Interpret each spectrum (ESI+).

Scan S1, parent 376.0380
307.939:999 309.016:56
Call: Best ion formula, uncertain: C15H17Cl3N3O2+. Some main peaks are unassigned, so the spectrum may be mixed. tR 13.5 min. Energy setting: 35.

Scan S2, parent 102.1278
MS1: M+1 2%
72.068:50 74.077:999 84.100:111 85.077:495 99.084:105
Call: Best ion formula, uncertain: C6H16N+. Some main peaks are unassigned, so the spectrum may be mixed. tR 16.9 min. Energy setting: 35.

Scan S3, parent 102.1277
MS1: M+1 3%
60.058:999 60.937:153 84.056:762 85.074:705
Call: Best ion formula, uncertain: C6H16N+. Some main peaks are unassigned, so the spectrum may be mixed. tR 30.9 min. Energy setting: 35.

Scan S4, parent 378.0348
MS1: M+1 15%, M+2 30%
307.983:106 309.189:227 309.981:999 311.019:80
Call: Tentatively Prochloraz, CCCN(CCOc1c(Cl)cc(Cl)cc1Cl)C(=O)n1ccnc1 (C15H16Cl3N3O2, [M+H]+). Class: Phenol ethers. What was isolated is the M+2 isotope of that ion. tR 48.0 min. Energy setting: 35.

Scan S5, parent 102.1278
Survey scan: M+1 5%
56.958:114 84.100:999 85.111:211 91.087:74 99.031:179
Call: Best ion formula, uncertain: C6H16N+. Some main peaks are unassigned, so the spectrum may be mixed. tR 28.6 min. Energy setting: 35.

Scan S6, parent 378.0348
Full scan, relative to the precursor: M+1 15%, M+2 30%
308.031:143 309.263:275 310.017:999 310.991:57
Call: [M+H]+ of C15H16Cl3N3O2, probably Prochloraz, CCCN(CCOc1c(Cl)cc(Cl)cc1Cl)C(=O)n1ccnc1. What was isolated is the M+2 isotope of that ion. tR 49.6 min. Energy setting: 35.

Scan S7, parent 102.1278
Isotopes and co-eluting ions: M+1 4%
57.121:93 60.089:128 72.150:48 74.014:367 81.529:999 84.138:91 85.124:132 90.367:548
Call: Best ion formula, uncertain: C6H16N+. Some main peaks are unassigned, so the spectrum may be mixed. tR 28.0 min. Energy setting: 35.

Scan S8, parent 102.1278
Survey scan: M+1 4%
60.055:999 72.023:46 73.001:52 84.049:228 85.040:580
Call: Best ion formula, uncertain: C6H16N+. Some main peaks are unassigned, so the spectrum may be mixed. tR 31.5 min. Energy setting: 35.

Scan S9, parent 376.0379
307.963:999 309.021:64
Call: Best ion formula, uncertain: C15H17Cl3N3O2+. This scan alone may not settle the call. Some main peaks are unassigned, so the spectrum may be mixed. tR 48.0 min. Energy setting: 35.

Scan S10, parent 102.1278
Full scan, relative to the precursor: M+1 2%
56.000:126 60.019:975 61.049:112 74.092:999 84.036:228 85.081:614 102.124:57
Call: Best ion formula, uncertain: C6H16N+. Some main peaks are unassigned, so the spectrum may be mixed. tR 19.0 min. Energy setting: 35.

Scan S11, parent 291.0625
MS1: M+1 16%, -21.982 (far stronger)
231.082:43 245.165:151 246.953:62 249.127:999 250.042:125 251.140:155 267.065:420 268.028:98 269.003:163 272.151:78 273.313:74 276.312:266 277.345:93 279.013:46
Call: Best ion formula, uncertain: C16H12NaO4+. Another ion of the same compound would help confirm this. Some main peaks are unassigned, so the spectrum may be mixed. tR 34.5 min. Energy setting: 35.

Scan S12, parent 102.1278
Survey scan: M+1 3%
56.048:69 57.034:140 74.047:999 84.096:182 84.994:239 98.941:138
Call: Best ion formula, uncertain: C6H16N+. Some main peaks are unassigned, so the spectrum may be mixed. tR 23.2 min. Energy setting: 35.

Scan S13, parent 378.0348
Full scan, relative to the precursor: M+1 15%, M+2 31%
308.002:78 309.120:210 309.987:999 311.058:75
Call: Best ion formula, uncertain: C15H17Cl3N3O2+. What was isolated is the M+2 isotope of that ion. tR 35.1 min. Energy setting: 35.

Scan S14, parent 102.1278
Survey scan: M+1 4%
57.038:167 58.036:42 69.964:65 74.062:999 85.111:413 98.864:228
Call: Best ion formula, uncertain: C6H16N+. Some main peaks are unassigned, so the spectrum may be mixed. tR 16.2 min. Energy setting: 35.

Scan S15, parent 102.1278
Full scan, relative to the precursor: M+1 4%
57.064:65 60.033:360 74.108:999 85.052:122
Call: Best ion formula, uncertain: C6H16N+. tR 27.6 min. Energy setting: 35.

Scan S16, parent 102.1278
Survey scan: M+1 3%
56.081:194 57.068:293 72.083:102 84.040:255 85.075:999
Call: Best ion formula, uncertain: C6H16N+. Some main peaks are unassigned, so the spectrum may be mixed. tR 22.4 min. Energy setting: 35.

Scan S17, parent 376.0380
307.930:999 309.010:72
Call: Best ion formula, uncertain: C15H17Cl3N3O2+. This scan alone may not settle the call. Some main peaks are unassigned, so the spectrum may be mixed. tR 27.9 min. Energy setting: 35.

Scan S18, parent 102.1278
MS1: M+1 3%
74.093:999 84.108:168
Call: Best ion formula, uncertain: C6H16N+. Some main peaks are unassigned, so the spectrum may be mixed. tR 18.3 min. Energy setting: 35.

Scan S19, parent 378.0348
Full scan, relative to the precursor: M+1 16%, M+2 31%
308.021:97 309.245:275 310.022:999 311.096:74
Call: Best ion formula, uncertain: C15H17Cl3N3O2+. What was isolated is the M+2 isotope of that ion. tR 37.8 min. Energy setting: 35.

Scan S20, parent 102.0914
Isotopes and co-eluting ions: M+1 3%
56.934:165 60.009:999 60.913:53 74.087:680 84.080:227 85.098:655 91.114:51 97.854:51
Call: Neutral losses: H2O to 84.080. Best ion formula, uncertain: C5H12NO+. Some main peaks are unassigned, so the spectrum may be mixed. tR 16.1 min. Energy setting: 35.

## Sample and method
Source given for the study: Cucurbita maxima
MS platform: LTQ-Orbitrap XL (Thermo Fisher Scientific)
Sample: organism: Cucurbita maxima; tissue: fruit; isolate: KDRI2022_SE67_CM0001
Data set: LC-MS analysis of boiled squash
